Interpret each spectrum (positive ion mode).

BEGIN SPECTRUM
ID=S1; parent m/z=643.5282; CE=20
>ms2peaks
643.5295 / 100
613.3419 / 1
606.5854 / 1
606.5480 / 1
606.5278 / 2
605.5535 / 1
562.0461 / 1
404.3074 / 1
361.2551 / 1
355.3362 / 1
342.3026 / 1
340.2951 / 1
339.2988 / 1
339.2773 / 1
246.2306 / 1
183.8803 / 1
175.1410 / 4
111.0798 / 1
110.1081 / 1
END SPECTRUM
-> Best ion formula, uncertain: C39H72NaO5+. Another ion of the same compound would help confirm this. Retention 345 s.

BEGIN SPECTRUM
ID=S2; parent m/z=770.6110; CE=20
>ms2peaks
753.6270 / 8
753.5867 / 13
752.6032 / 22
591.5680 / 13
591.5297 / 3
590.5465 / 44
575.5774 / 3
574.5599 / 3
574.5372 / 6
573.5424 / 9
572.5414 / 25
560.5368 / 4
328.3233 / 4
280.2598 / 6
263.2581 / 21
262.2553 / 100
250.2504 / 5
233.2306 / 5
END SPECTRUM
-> Ion formula C44H84NO9+; adduct and structure open. Retention 281 s.

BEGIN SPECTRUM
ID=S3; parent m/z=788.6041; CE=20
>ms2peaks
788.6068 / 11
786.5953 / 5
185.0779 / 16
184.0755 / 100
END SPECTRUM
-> Ion formula C44H85NO8P+; adduct and structure open. The selected precursor is its M+2 isotope peak. Estimated probability 0.98. Retention 274 s.

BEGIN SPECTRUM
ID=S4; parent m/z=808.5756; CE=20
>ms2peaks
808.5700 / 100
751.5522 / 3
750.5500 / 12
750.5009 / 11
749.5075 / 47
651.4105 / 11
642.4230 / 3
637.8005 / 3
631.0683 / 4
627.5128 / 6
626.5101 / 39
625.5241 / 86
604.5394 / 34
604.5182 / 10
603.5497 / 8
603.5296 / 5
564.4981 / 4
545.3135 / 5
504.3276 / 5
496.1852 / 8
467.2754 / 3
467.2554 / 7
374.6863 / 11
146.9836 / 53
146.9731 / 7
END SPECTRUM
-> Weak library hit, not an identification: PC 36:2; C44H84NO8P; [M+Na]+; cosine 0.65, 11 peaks. No confident formula. Retention 274 s.

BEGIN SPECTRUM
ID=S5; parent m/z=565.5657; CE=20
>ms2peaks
327.3505 / 13
327.3344 / 12 = C20H43N2O+
311.3177 / 20
310.3102 / 89 = C20H40NO+
309.3271 / 21 = C20H41N2+
299.3078 / 12 = C18H39N2O+
283.2791 / 14
282.2824 / 100
282.2650 / 35
282.2487 / 8
281.3100 / 3
281.2893 / 14
128.1030 / 21
109.0979 / 3
END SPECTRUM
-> Ion formula C36H73N2O2+; adduct and structure open. A better scan would help confirm this. Estimated probability 0.98. Retention 321 s.

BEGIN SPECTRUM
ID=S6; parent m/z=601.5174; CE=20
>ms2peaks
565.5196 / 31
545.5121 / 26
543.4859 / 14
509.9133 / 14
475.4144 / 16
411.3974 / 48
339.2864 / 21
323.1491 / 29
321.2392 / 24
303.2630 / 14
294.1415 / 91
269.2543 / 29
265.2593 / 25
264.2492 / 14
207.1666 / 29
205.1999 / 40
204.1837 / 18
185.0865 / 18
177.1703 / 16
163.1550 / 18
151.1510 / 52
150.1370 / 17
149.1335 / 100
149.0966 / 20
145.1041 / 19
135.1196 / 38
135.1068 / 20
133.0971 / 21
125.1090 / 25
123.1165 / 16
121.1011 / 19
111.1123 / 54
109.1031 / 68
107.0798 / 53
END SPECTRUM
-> Best ion formula, uncertain: C39H69O4+. A better scan would help confirm this. Retention 325 s.

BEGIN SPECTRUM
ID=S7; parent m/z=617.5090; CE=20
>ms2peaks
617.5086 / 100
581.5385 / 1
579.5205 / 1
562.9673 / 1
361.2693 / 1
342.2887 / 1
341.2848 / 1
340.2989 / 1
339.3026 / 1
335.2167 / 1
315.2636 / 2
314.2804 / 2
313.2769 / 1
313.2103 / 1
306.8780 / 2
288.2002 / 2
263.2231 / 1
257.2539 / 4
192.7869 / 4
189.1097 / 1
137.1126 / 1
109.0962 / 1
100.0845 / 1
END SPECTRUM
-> Ion formula C37H70NaO5+; adduct and structure open. Another ion of the same compound would help confirm this. Retention 334 s.

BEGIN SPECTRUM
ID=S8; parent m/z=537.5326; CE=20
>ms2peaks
537.5291 / 9 = C34H69N2O2+ precursor
300.3120 / 3
299.3025 / 17
283.2854 / 11
283.2730 / 7 = C17H35N2O+
282.2794 / 100 = C18H36NO+
281.2970 / 22 = C18H37N2+
281.2784 / 4
END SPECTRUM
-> Tentatively N-[2-(hexadecanoylamino)ethyl]hexadecanamide, CCCCCCCCCCCCCCCC(=O)NCCNC(=O)CCCCCCCCCCCCCCC or a related isomer (C34H68N2O2, [M+H]+). Estimated probability 0.68. Retention 290 s.
Candidates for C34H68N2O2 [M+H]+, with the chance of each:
0.68 N-[2-(hexadecanoylamino)ethyl]hexadecanamide, CCCCCCCCCCCCCCCC(=O)NCCNC(=O)CCCCCCCCCCCCCCC
0.32 not listed

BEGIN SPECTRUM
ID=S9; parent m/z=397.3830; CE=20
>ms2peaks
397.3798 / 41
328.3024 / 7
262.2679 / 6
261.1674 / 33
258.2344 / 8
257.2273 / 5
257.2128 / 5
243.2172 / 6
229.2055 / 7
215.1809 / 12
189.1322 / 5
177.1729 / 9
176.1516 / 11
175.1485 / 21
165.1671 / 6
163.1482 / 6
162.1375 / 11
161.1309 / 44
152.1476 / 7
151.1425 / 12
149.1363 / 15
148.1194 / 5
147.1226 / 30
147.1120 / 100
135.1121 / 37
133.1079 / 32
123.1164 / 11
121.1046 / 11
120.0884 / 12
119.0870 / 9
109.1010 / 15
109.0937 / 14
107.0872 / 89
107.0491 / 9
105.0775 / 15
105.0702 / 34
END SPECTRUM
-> Best ion formula, uncertain: C29H49+. A better scan would help confirm this. Much of the strong signal is not assigned to this ion. Retention 316 s.

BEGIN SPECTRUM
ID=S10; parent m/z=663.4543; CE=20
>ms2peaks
608.4117 / 7
608.3841 / 4
607.3889 / 21 = C38H56O4P+ (C4H8 lost)
553.3320 / 5
553.3053 / 9
552.3282 / 32
551.3245 / 72 = C34H48O4P+
497.2749 / 4
496.2787 / 78
496.2426 / 10
495.2673 / 100 = C30H40O4P+
441.1887 / 20
440.2373 / 6
440.1887 / 5
439.2073 / 46
439.1856 / 41
383.1388 / 52 = C22H24O4P+
379.9678 / 4
328.0812 / 8
327.0798 / 13
END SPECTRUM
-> Ion formula C42H64O4P+; adduct and structure open. A better scan would help confirm this. Estimated probability 0.97. Retention 314 s.
Candidates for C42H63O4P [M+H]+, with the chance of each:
0.14 Tris(2,4-di-tert-butylphenyl)phosphate, CC(C)(C)c1ccc(OP(=O)(Oc2ccc(C(C)(C)C)cc2C(C)(C)C)Oc2ccc(C(C)(C)C)cc2C(C)(C)C)c(C(C)(C)C)c1
0.04 tris(2,5-ditert-butylphenyl) phosphate, CC(C)(C)c1ccc(C(C)(C)C)c(OP(=O)(Oc2cc(C(C)(C)C)ccc2C(C)(C)C)Oc2cc(C(C)(C)C)ccc2C(C)(C)C)c1
0.03 tris(2,3-ditert-butylphenyl) phosphate, CC(C)(C)c1cccc(OP(=O)(Oc2cccc(C(C)(C)C)c2C(C)(C)C)Oc2cccc(C(C)(C)C)c2C(C)(C)C)c1C(C)(C)C
0.79 not listed

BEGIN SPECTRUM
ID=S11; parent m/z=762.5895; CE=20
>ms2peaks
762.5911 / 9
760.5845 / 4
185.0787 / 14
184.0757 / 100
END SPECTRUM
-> Likely the lipid PC 34:1 (C42H82NO8P, [M+H]+). The selected precursor is its M+2 isotope peak. Estimated probability 0.75. Retention 270 s.

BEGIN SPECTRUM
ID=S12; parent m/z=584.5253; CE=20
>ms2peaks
550.4989 / 7
550.4757 / 10
549.4876 / 35 = C35H65O4+ (H2O + NH3 lost)
549.4560 / 15
363.3112 / 4
340.2964 / 12
339.3022 / 31
339.2824 / 36
313.2752 / 5 = C19H37O3+
286.2436 / 19
285.2404 / 100 = C17H33O3+
279.7765 / 4
160.1450 / 4
140.1254 / 11
135.1197 / 4
123.1134 / 3
121.1042 / 8
111.1178 / 10 = C8H15+
END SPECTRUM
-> Likely formula C35H66O5 ([M+NH4]+, ion C35H70NO5+). Estimated probability 0.97. Retention 307 s.

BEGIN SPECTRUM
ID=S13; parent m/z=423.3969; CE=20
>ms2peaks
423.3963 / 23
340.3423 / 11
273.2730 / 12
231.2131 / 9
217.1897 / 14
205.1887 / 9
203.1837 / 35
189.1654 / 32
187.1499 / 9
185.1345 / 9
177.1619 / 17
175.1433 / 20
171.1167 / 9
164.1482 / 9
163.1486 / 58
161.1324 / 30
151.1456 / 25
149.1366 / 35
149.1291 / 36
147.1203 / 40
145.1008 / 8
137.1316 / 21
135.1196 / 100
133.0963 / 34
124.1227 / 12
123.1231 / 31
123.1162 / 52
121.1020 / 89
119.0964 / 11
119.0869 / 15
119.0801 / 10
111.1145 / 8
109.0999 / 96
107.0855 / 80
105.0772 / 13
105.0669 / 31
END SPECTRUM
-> Best ion formula, uncertain: C31H51+. A better scan would help confirm this. Retention 307 s.

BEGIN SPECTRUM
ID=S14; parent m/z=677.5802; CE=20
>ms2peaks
659.5204 / 16
599.5085 / 20 = C39H67O4+ (C2H10N2O lost)
586.4532 / 21
555.4843 / 17
411.3618 / 28
382.3138 / 19
380.2844 / 20
379.2926 / 21 = C22H39N2O3+
379.2661 / 15
337.2900 / 57 = C25H37+
319.2021 / 18 = C18H27N2O3+
265.2415 / 15
264.2457 / 44
263.2358 / 19 = C18H31O+
263.2223 / 40 = C14H31O4+
217.0419 / 16
182.1632 / 17
167.1035 / 23 = C5H15N2O4+
149.1244 / 37
121.0616 / 71 = C3H9N2O3+
119.0958 / 17
107.0870 / 100
END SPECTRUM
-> Ion formula C41H77N2O5+; adduct and structure open. Another ion of the same compound would help confirm this. Estimated probability 0.93. Retention 322 s.

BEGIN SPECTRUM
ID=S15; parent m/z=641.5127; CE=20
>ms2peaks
641.5111 / 100 = C39H70NaO5+ precursor
639.8860 / 1
624.6009 / 1
624.4199 / 1
605.5307 / 1
604.5256 / 1
581.0267 / 2
548.7036 / 1
397.3000 / 1
374.1931 / 1
362.2828 / 1
351.0987 / 1
341.3000 / 2
340.2906 / 1
340.2754 / 1
339.2801 / 1
338.2589 / 1
337.2838 / 1
337.2665 / 1
337.1797 / 1
269.2313 / 1
264.2714 / 1
194.1620 / 1
177.1512 / 1
163.1454 / 10
147.1154 / 1
145.1017 / 1 = C11H13+
125.1368 / 1
121.0984 / 1
114.1012 / 1
111.1163 / 2 = C8H15+
END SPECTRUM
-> Best ion formula, uncertain: C39H70NaO5+. Retention 319 s.

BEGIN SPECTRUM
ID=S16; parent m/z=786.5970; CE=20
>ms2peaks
786.5979 / 24 = C44H85NO8P+ precursor
185.0788 / 6
184.0753 / 100 = C12H10NO+
END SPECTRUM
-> Best ion formula, uncertain: C44H85NO8P+. Likely class: Glycerophospholipids. Estimated probability 0.82. Retention 274 s.

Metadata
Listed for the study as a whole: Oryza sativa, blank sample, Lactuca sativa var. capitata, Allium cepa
MS platform: Waters Xevo G2 Q-Tof
Run details: cultivar: Gohyakumangoku; organism: Oryza sativa; tissue: caryopsis
Study: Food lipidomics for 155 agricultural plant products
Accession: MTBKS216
